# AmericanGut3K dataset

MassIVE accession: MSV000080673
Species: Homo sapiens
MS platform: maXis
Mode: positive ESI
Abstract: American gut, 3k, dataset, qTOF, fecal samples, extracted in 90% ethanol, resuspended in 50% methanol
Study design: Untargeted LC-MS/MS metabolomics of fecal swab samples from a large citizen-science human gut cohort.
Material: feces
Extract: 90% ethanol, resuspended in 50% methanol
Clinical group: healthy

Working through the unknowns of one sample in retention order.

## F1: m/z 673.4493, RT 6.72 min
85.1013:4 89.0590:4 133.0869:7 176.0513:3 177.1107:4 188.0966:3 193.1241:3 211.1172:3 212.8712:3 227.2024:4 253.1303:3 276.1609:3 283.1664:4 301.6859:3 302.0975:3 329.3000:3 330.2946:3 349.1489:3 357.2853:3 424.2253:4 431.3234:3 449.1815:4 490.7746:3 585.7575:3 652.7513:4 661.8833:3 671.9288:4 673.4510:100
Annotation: Best ion formula, uncertain: C36H65O11+. This scan alone may not settle the call.

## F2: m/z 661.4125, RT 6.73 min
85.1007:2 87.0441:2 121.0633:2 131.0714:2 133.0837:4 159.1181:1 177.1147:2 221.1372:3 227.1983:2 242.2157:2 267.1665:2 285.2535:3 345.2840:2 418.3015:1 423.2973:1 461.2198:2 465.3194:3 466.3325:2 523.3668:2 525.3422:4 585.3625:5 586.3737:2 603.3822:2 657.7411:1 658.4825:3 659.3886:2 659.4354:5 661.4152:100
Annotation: Best ion formula, uncertain: C34H61O12+. This scan alone may not settle the call.

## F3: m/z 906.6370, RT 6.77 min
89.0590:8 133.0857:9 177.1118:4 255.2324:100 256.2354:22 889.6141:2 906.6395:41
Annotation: [M+NH4]+ of C44H88O17; probably CCCCCCCCCCCCCC(=O)OCCOCCOCCOCCOCCOCCOCCOCCOCCOCCOCCOCCOCCOCCOCCO or a near isomer. Class: Fatty Acyls. Confidence 0.78.
Annotated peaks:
- 906.6395 = precursor
- 255.2324 = C16H31O2+
- 133.0857 = C6H13O3+
- 89.0590 = C4H9O2+
Ranked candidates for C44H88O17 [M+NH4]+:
- CCCCCCCCCCCCCC(=O)OCCOCCOCCOCCOCCOCCOCCOCCOCCOCCOCCOCCOCCOCCOCCO 78%
- none of these 22%

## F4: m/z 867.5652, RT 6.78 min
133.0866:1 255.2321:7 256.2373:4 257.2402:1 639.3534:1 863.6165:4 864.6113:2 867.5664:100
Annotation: Best ion formula, uncertain: C42H84NaO16+. Another ion of the same compound would help confirm this.

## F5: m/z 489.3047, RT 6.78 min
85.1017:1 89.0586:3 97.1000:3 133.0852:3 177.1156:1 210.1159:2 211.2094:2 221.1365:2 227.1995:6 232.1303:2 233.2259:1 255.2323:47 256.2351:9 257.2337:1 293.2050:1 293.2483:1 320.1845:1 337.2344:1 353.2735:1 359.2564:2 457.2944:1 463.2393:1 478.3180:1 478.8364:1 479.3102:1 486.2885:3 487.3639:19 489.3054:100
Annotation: Best ion formula, uncertain: C25H45O9+. This spectrum alone may not be enough to confirm it. Confidence 0.74.
Annotated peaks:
- 489.3054 = precursor
- 255.2323 = C16H31O2+
- 227.1995 = C14H27O2+
- 221.1365 = C10H21O5+
- 133.0852 = C6H13O3+
- 97.1000 = C7H13+
- 89.0586 = C4H9O2+

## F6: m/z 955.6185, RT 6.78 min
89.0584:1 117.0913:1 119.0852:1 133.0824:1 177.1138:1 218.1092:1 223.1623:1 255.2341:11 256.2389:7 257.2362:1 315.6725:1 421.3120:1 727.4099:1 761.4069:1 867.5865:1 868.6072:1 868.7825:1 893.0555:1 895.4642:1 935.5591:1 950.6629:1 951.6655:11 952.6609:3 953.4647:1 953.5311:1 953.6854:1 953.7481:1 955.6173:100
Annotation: Composition C46H92NaO18+; not identified further. Another ion of the same compound would help confirm this.

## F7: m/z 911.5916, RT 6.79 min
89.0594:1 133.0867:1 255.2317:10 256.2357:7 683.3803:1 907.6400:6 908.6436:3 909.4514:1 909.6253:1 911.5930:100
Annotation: [M+Na]+ of C44H88O17; probably CCCCCCCCCCCCCC(=O)OCCOCCOCCOCCOCCOCCOCCOCCOCCOCCOCCOCCOCCOCCOCCO or a near isomer.

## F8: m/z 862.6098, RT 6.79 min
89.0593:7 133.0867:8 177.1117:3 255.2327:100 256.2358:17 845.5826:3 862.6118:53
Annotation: [M+NH4]+ of C42H84O16; probably CCCCCCCCCCCCCC(=O)OCCOCCOCCOCCOCCOCCOCCOCCOCCOCCOCCOCCOCCOCCO or a near isomer. Class: Fatty Acyls. Confidence 0.78.
Annotated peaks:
- 862.6118 = precursor
- 255.2327 = C16H31O2+
- 133.0867 = C6H13O3+
- 89.0593 = C4H9O2+
Ranked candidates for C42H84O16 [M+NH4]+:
- CCCCCCCCCCCCCC(=O)OCCOCCOCCOCCOCCOCCOCCOCCOCCOCCOCCOCCOCCOCCO 78%
- none of these 22%

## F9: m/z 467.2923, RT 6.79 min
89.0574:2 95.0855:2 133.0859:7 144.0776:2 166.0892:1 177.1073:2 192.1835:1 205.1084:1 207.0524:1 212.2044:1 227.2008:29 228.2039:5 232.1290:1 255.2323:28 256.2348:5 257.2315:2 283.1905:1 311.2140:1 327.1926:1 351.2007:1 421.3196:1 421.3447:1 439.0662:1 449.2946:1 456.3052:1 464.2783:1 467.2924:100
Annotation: Tentatively Menaquinone-4, CC(C)=CCCC(C)=CCCC(C)=CCCC(C)=CCC1=C(C)C(=O)c2ccccc2C1=O (C31H40O2, [M+Na]+). This scan alone may not settle the call. Confidence 0.53.
Annotated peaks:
- 467.2924 = precursor
- 255.2323 = C16H31O2+
- 227.2008 = C14H27O2+
- 95.0855 = C7H11+
Ranked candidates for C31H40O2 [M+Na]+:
- Menaquinone-4, CC(C)=CCCC(C)=CCCC(C)=CCCC(C)=CCC1=C(C)C(=O)c2ccccc2C1=O 53%
- none of these 47%

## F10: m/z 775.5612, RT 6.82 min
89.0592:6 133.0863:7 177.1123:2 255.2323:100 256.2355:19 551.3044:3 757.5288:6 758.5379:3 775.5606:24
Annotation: Best ion formula, uncertain: C39H81O14+. What was isolated is the M+2 isotope of that ion. Confidence 0.67.

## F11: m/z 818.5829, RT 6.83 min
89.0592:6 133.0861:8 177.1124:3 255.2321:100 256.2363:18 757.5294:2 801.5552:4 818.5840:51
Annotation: [M+NH4]+ of C40H80O15; probably CCCCCCCCCCCCCC(=O)OCCOCCOCCOCCOCCOCCOCCOCCOCCOCCOCCOCCOCCO or a near isomer. Class: Fatty Acyls. Confidence 0.78.
Annotated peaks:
- 818.5840 = precursor
- 255.2321 = C16H31O2+
- 133.0861 = C6H13O3+
- 89.0592 = C4H9O2+
Ranked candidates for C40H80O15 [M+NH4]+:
- CCCCCCCCCCCCCC(=O)OCCOCCOCCOCCOCCOCCOCCOCCOCCOCCOCCOCCOCCO 78%
- none of these 22%

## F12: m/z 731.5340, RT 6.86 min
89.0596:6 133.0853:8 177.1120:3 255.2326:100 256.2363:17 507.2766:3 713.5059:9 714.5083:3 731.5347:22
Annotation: Best ion formula, uncertain: C37H77O13+. What was isolated is the M+2 isotope of that ion. Confidence 0.69.

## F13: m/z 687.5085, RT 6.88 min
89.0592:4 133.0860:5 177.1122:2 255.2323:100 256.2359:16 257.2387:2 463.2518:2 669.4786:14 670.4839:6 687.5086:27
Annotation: Best ion formula, uncertain: C35H73O12+. Class: Organooxygen compounds. What was isolated is the M+2 isotope of that ion. Confidence 0.71.

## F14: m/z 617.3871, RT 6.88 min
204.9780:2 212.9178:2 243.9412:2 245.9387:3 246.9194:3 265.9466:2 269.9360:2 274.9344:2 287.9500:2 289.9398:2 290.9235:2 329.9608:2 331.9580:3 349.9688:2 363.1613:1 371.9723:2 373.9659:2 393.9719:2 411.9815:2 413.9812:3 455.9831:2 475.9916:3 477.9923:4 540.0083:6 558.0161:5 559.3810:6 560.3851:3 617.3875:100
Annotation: Best ion formula, uncertain: C30H58NaO11+. This scan alone may not settle the call.

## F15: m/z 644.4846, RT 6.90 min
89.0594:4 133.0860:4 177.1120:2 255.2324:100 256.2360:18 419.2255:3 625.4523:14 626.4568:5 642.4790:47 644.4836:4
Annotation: Best ion formula, uncertain: C34H71KNO7+. Another ion of the same compound would help confirm this. Confidence 0.73.
Annotated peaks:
- 255.2324 = C16H31O2+

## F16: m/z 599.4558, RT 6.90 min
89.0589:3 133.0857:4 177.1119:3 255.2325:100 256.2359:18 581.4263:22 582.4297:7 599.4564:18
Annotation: Best ion formula, uncertain: C31H65O10+. What was isolated is the M+2 isotope of that ion. Confidence 0.69.

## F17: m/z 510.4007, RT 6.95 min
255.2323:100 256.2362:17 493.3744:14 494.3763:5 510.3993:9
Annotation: Tentatively CCCCCCCCCCCCCC(=O)OCCOCCOCCOCCOCCOCCO or a related isomer (C26H52O8, [M+NH4]+). Class: Fatty Acyls. Confidence 0.60.
Annotated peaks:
- 510.3993 = precursor
- 493.3744 = C26H53O8+ (loss of NH3)
- 255.2323 = C16H31O2+
Ranked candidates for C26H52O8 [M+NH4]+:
- CCCCCCCCCCCCCC(=O)OCCOCCOCCOCCOCCOCCO 60%
- none of these 40%

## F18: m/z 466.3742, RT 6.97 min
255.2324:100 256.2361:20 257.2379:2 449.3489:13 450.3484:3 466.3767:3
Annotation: Tentatively CCCCCCCCCCCCCC(=O)OCCOCCOCCOCCOCCO or a related isomer (C24H48O7, [M+NH4]+). Class: Fatty Acyls. Confidence 0.67.
Annotated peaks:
- 466.3767 = precursor
- 449.3489 = C24H49O7+ (loss of NH3)
- 255.2324 = C16H31O2+
Ranked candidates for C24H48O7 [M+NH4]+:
- CCCCCCCCCCCCCC(=O)OCCOCCOCCOCCOCCO 67%
- none of these 33%

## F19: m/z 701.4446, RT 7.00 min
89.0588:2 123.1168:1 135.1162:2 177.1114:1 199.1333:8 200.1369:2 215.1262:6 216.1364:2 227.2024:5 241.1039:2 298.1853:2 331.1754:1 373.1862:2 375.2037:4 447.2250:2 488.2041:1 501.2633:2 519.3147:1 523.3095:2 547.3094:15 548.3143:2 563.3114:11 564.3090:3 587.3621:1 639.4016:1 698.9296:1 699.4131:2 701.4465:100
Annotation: C35H66NaO12+; most likely C35H66O12 as [M+Na]+. No structure assigned. Another ion of the same compound would help confirm this. Confidence 0.78.
Annotated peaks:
- 701.4465 = precursor
- 501.2633 = C23H42NaO10+
- 373.1862 = C18H29O8+
- 331.1754 = C16H27O7+
- 241.1039 = C10H18NaO5+
- 199.1333 = C11H19O3+
- 177.1114 = C8H17O4+
- 135.1162 = C10H15+
- 123.1168 = C9H15+
- 89.0588 = C4H9O2+
